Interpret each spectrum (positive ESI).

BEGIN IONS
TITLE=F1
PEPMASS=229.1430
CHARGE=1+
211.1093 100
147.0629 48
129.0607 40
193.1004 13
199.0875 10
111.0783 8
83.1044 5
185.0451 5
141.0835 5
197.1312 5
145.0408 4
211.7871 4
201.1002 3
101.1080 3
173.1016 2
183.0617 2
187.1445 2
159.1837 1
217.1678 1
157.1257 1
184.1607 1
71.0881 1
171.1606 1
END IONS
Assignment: Ion formula C12H21O4+; adduct and structure open. A better scan would help confirm this. Much of the strong signal is not assigned to this ion. Eluted at 8.5 min.

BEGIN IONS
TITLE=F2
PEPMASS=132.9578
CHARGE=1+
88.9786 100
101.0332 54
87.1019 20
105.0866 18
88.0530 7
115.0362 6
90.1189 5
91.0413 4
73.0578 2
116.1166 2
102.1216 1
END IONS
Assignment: Reads as inorganic or metal-containing ion. A better scan would help confirm this. Estimated probability 0.68. Eluted at 8.5 min.

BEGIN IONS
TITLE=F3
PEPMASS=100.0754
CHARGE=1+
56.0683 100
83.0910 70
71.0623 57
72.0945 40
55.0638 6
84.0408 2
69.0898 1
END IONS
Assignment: Ion formula probably C5H10NO+. A better scan would help confirm this. Much of the strong signal is not assigned to this ion. Eluted at 8.5 min.

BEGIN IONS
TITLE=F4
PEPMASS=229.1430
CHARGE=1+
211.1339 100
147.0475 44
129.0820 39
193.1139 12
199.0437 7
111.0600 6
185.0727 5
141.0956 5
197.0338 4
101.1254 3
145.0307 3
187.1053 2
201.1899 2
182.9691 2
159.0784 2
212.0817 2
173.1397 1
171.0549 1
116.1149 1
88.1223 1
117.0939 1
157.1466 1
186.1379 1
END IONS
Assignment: Ion formula probably C12H21O4+. Estimated probability 0.57. Eluted at 8.5 min.
Assigned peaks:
  m/z 211.1339 C12H19O3+

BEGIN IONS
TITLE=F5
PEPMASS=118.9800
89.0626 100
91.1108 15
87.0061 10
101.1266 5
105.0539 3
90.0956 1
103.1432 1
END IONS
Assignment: Reads as inorganic or metal-containing ion. A better scan would help confirm this. Estimated probability 0.78. Eluted at 8.5 min.

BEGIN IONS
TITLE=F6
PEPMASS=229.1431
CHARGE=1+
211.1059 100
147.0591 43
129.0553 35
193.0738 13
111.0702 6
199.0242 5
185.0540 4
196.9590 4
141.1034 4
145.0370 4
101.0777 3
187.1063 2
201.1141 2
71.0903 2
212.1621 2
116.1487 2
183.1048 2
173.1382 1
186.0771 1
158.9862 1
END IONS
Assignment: Ion formula C12H21O4+; adduct and structure open. A better scan would help confirm this. Much of the strong signal is not assigned to this ion. Eluted at 8.5 min.

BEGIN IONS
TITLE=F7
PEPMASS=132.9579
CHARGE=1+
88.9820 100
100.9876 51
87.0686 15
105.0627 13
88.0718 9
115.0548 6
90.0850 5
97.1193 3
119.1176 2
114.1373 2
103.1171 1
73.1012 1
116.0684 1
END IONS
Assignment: Reads as inorganic or metal-containing ion. A better scan would help confirm this. Estimated probability 0.64. Eluted at 8.5 min.

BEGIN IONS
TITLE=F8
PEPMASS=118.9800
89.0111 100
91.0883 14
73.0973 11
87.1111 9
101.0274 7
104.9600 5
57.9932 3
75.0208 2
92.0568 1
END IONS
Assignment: Reads as inorganic or metal-containing ion. A better scan would help confirm this. Estimated probability 0.78. Eluted at 8.5 min.

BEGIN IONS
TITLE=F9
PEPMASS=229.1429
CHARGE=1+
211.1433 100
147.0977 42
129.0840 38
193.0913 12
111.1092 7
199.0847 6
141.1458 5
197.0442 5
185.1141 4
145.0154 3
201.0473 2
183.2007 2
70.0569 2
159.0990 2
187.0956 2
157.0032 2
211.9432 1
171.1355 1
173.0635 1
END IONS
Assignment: Ion formula probably C12H21O4+. A better scan would help confirm this. Much of the strong signal is not assigned to this ion. Eluted at 8.6 min.

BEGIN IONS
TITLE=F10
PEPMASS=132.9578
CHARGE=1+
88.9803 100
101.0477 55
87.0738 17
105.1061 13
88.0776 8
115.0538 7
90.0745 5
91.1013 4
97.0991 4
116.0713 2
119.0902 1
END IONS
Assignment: Reads as inorganic or metal-containing ion. A better scan would help confirm this. Estimated probability 0.65. Eluted at 8.6 min.

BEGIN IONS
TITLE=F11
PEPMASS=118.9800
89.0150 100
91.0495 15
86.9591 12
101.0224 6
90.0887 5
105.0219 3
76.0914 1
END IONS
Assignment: Reads as inorganic or metal-containing ion. A better scan would help confirm this. Estimated probability 0.78. Eluted at 8.6 min.

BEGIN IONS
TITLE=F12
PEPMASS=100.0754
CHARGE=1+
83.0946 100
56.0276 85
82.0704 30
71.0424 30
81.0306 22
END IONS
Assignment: Ion formula probably C5H10NO+. A better scan would help confirm this. Much of the strong signal is not assigned to this ion. Eluted at 8.6 min.

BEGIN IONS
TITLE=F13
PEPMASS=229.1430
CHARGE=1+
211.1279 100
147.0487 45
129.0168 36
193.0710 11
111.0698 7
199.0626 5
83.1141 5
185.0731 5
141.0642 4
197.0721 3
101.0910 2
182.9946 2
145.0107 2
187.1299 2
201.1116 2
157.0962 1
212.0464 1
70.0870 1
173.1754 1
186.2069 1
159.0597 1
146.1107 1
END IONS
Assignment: Ion formula probably C12H21O4+. A better scan would help confirm this. Much of the strong signal is not assigned to this ion. Eluted at 8.6 min.

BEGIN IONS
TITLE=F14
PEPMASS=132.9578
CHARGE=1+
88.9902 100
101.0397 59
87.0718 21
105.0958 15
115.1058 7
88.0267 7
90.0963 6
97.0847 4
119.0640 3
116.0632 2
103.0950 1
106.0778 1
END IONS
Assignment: Reads as inorganic or metal-containing ion. A better scan would help confirm this. Estimated probability 0.67. Eluted at 8.6 min.

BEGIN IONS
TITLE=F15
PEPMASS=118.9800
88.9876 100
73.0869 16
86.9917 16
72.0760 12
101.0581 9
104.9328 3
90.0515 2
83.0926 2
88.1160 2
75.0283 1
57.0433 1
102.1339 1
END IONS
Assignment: Reads as inorganic or metal-containing ion. A better scan would help confirm this. Estimated probability 0.78. Eluted at 8.6 min.

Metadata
Organism: Homo sapiens
MS platform: LTQ Orbitrap Velos (Thermo Scientific)
Study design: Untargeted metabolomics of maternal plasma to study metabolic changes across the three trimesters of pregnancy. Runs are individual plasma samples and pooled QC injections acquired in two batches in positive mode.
Material: maternal plasma
Data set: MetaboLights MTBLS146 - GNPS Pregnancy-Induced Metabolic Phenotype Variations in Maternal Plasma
